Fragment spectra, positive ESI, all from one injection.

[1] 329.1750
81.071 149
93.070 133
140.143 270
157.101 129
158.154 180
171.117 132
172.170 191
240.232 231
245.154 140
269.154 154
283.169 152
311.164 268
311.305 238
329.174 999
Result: Mass differences fit C2H4O2 to 269.154. Main product ions: 269.154 C18H21O2+, 245.154 C16H21O2+, 171.117 C13H15+, 93.070 C7H9+, 81.071 C6H9+. Composition C20H25O4+; not identified further. RT 8.5 min.

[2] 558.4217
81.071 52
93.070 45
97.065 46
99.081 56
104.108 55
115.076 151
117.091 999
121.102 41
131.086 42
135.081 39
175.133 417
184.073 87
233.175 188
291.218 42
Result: Assigned ions: 233.175 C12H25O4+, 175.133 C9H19O3+, 117.091 C6H13O2+, 115.076 C6H11O2+, 99.081 C6H11O+, 81.071 C6H9+. Tentatively PPG (9), CC(O)COC(C)COC(C)COC(C)COC(C)COC(C)COC(C)COC(C)COC(C)CO (C27H56O10, [M+NH4]+). Class: Organooxygen compounds. RT 8.5 min.
Chance of each structure for C27H56O10 [M+NH4]+: PPG (9), CC(O)COC(C)COC(C)COC(C)COC(C)COC(C)COC(C)COC(C)COC(C)CO: 0.64; other: 0.36

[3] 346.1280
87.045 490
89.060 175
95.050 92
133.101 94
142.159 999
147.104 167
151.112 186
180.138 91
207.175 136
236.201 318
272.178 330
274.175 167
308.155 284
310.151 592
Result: Mass differences fit HCl to 310.151. Small ions: 151.112 C10H15O+, 142.159 C9H20N+, 95.050 C6H7O+, 89.060 C4H9O2+, 87.045 C4H7O2+. Often a marker: 89.060 (polyethylene glycol unit); isomers are possible. Formula: undetermined. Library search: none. RT 8.2 min.

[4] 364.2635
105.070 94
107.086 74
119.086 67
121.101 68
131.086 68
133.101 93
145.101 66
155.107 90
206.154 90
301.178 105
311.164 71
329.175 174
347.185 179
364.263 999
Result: Small ions: 131.086 C10H11+, 119.086 C9H11+, 107.086 C8H11+, 105.070 C8H9+. Formula: undetermined. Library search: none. RT 9.1 min.

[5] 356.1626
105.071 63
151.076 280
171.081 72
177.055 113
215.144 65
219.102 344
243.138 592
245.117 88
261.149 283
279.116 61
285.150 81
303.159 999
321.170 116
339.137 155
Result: Mass differences fit NH3 to 339.137. Fragments: 243.138 C16H19O2+, 219.102 C13H15O3+. Ion formula probably C18H27ClNO4+. RT 8.8 min.

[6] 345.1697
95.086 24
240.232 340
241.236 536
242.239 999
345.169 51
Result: Composition C20H25O5+; not identified further. A better scan would help confirm this. Some main peaks are unassigned, so the spectrum may be mixed. RT 8.5 min.

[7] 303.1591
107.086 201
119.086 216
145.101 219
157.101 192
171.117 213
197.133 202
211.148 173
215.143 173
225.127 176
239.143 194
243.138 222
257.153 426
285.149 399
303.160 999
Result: Mass differences fit H2O to 285.149, CH2O2 to 257.153, C2H4O2 to 243.138, C5H8O4 to 171.117. Assigned ions: 285.149 C18H21O3+, 171.117 C13H15+, 119.086 C9H11+. Composition C18H23O4+; not identified further. RT 8.3 min.

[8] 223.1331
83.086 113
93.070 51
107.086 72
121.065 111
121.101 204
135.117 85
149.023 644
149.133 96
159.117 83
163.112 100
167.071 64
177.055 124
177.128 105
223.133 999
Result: Mass differences fit CH2O2 to 177.128, C2H4O2 to 163.112, CH2O2 + H2O to 159.117, C2H2O3 to 149.133. Fragments: 177.128 C12H17O+, 163.112 C11H15O+, 149.133 C11H17+, 135.117 C10H15+, 121.065 C8H9O+, 83.086 C6H11+. Ion C13H19O3+, likely [M+H]+ of C13H18O3; structure open. RT 9.0 min.

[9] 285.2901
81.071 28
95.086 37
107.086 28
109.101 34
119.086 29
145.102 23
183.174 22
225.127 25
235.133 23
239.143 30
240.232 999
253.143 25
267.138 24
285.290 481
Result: Mass differences fit C2H7N to 240.232. [M+H]+ of C17H36N2O; probably N-[3-(Dimethylamino)propyl]dodecanamide, CCCCCCCCCCCC(=O)NCCCN(C)C or a near isomer. RT 8.7 min.
Chance of each structure for C17H36N2O [M+H]+: N-[3-(Dimethylamino)propyl]dodecanamide, CCCCCCCCCCCC(=O)NCCCN(C)C: 0.73; other: 0.27

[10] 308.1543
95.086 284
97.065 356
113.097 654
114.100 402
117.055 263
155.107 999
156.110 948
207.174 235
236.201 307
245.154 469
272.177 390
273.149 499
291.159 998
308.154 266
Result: Small ions: 117.055 C5H9O3+, 113.097 C7H13O+, 97.065 C6H9O+, 95.086 C7H11+. Formula: undetermined. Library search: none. RT 8.2 min.

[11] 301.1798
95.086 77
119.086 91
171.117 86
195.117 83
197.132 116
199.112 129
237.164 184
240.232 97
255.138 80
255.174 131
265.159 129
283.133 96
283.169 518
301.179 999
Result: Mass differences fit 2 H2O to 265.159, CH2O2 to 255.174, C2H6O to 255.138, CH2O2 + H2O to 237.164. Main product ions: 255.174 C18H23O+, 237.164 C18H21+. Composition C19H25O3+; not identified further. RT 9.0 min.

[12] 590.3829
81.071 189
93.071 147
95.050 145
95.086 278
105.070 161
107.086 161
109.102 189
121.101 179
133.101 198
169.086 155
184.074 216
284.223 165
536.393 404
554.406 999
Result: Small ions: 109.102 C8H13+, 107.086 C8H11+, 105.070 C8H9+, 95.086 C7H11+, 95.050 C6H7O+, 93.071 C7H9+, 81.071 C6H9+. Formula: undetermined. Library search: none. RT 8.7 min.

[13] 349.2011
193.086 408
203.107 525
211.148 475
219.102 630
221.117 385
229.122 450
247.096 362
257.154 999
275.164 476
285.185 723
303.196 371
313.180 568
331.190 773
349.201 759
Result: Mass differences fit 2 H2O to 313.180, CH2O2 to 303.196. Fragments: 313.180 C20H25O3+, 275.164 C17H23O3+, 257.154 C17H21O2+, 219.102 C13H15O3+, 211.148 C16H19+, 203.107 C13H15O2+. Ion C20H29O5+, likely [M+H]+ of C20H28O5; structure open. RT 8.9 min.

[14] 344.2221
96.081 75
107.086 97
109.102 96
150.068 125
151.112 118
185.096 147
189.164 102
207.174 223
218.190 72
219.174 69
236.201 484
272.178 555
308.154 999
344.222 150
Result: Ion C21H30NO3+, likely [M+H]+ of C21H29NO3; structure open. A better scan would help confirm this. RT 8.2 min.

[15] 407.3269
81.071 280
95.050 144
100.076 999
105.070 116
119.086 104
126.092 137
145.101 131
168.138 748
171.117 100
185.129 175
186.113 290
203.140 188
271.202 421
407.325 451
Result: Fragments: 271.202 C14H27N2O3+, 168.138 C10H18NO+, 100.076 C5H10NO+. Ion C24H43N2O3+, likely [M+H]+ of C24H42N2O3; structure open. RT 8.2 min.

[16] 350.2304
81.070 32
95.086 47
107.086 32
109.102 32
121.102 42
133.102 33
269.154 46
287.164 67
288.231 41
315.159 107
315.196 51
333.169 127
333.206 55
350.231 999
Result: Mass differences fit NH3 to 333.206. Ion formula probably C18H33NNaO4+. This ion alone may not settle the call. RT 8.9 min.

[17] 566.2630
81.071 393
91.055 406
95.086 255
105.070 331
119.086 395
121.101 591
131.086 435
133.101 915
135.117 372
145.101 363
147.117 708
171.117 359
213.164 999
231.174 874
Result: Fragments: 231.174 C16H23O+, 213.164 C16H21+. Tentatively the lipid SQMG 16:4 (C25H40O11S, [M+NH4]+). RT 8.6 min.

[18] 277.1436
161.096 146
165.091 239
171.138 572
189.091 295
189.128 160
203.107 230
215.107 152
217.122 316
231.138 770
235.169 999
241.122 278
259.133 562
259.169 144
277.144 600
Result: Mass differences fit H2O to 259.133, 2 H2O to 241.122, CH2O2 to 231.138, C2H4O2 to 217.122. Main product ions: 259.133 C16H19O3+, 231.138 C15H19O2+, 217.122 C14H17O2+. Composition C16H21O4+; not identified further. RT 9.0 min.

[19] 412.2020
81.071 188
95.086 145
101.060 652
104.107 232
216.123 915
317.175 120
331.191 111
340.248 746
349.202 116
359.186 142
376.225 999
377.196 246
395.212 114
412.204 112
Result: Small ions: 104.107 C5H14NO+, 101.060 C5H9O2+, 95.086 C7H11+, 81.071 C6H9+. Often a marker: 104.107 (choline); isomers are possible. Formula: undetermined. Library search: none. RT 8.3 min.

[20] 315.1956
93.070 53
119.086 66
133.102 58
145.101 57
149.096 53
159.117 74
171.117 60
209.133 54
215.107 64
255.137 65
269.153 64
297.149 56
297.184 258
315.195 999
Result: Small ions: 171.117 C13H15+, 159.117 C12H15+, 119.086 C9H11+, 93.070 C7H9+. Formula: undetermined. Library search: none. RT 8.8 min.

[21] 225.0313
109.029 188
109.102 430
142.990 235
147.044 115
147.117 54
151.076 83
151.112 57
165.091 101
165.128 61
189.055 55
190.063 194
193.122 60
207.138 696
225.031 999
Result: Peaks explained: 142.990 C6H4ClO2+, 109.029 C6H5O2+. Ion C11H10ClO3+, likely [M+H]+ of C11H9ClO3; structure open. RT 8.4 min.

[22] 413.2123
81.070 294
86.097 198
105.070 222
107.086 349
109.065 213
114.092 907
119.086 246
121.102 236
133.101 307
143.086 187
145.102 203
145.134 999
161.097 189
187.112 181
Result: Small ions: 145.134 C7H17N2O+, 119.086 C9H11+, 114.092 C6H12NO+, 109.065 C7H9O+, 107.086 C8H11+, 105.070 C8H9+, 86.097 C5H12N+, 81.070 C6H9+. Often a marker: 86.097 (leucine or isoleucine immonium); isomers are possible. Tentative formulas, best first: C16H33N2O10+ (91% of fragment height). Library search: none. RT 8.8 min.

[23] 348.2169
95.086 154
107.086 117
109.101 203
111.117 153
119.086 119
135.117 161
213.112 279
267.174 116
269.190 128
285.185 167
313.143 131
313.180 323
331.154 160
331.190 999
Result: Mass differences fit H2O + NH3 to 313.180. Ion C20H30NO4+, likely [M+NH4]+ of C20H26O4; structure open. RT 9.0 min.

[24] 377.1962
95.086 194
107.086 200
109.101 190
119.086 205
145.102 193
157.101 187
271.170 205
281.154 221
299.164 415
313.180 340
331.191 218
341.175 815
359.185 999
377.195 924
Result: Mass differences fit CH2O2 to 331.191. Assigned ions: 331.191 C20H27O4+, 313.180 C20H25O3+, 299.164 C19H23O3+, 281.154 C19H21O2+. Ion C21H29O6+, likely [M+H]+ of C21H28O6; structure open. Class: Prenol lipids. RT 8.4 min.

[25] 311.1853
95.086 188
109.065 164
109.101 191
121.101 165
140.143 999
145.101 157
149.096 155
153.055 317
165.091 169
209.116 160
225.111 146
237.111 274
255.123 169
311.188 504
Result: Mass differences fit C4H8 to 255.123. Fragments: 165.091 C10H13O2+, 153.055 C8H9O3+, 109.101 C8H13+, 95.086 C7H11+. Ion C17H27O5+, likely [M+H]+ of C17H26O5; structure open. RT 8.7 min.

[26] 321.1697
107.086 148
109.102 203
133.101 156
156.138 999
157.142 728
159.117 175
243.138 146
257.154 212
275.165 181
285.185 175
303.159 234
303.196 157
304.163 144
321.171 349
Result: Mass differences fit H2O to 303.159, CH2O2 to 275.165, CH2O2 + H2O to 257.154, C6H10O5 to 159.117. Ion C18H25O5+, likely [M+H]+ of C18H24O5; structure open. RT 8.4 min.

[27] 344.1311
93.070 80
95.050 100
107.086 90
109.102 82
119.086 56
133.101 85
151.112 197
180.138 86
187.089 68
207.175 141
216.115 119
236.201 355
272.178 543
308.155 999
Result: Mass differences fit HCl to 308.155. Small ions: 151.112 C10H15O+, 119.086 C9H11+, 109.102 C8H13+, 107.086 C8H11+, 95.050 C6H7O+, 93.070 C7H9+. Formula: undetermined. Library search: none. RT 8.3 min.

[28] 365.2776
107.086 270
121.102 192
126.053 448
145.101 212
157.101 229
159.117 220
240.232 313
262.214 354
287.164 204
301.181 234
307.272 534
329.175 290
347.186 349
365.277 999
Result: [M+Na]+ of C19H38N2O3; a weak lead is Lauramidopropyl betaine, CCCCCCCCCCCC(=O)NCCC[N+](C)(C)CC(=O)[O-] or something close to it. A better scan would help confirm this. RT 8.6 min.
Chance of each structure for C19H38N2O3 [M+Na]+: Lauramidopropyl betaine, CCCCCCCCCCCC(=O)NCCC[N+](C)(C)CC(=O)[O-]: 0.33; other: 0.67

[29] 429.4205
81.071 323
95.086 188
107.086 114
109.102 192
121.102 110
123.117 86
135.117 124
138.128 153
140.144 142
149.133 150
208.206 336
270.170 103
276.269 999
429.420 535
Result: Main product ions: 276.269 C19H34N+, 208.206 C14H26N+. [M+H]+ of C29H52N2; a weak lead is CC(C)=CCNCCCCN(CC=C(C)C)CC1C(C)=CCC2C(C)(C)CCCC12C or something close to it. RT 8.7 min.
Chance of each structure for C29H52N2 [M+H]+: CC(C)=CCNCCCCN(CC=C(C)C)CC1C(C)=CCC2C(C)(C)CCCC12C: 0.19; CC(C)=CCCC(C)=CCCC(C)=CCNCCCCNCC=C(C)CCC=C(C)C (in silico): 0.10; other: 0.71

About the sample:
Source given for the study: environmental samples
Acquired on: Q Exactive
Preparation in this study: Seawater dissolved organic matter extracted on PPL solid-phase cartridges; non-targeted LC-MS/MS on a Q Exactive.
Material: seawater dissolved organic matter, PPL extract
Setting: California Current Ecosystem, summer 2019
Extract: PPL solid-phase extraction
Project: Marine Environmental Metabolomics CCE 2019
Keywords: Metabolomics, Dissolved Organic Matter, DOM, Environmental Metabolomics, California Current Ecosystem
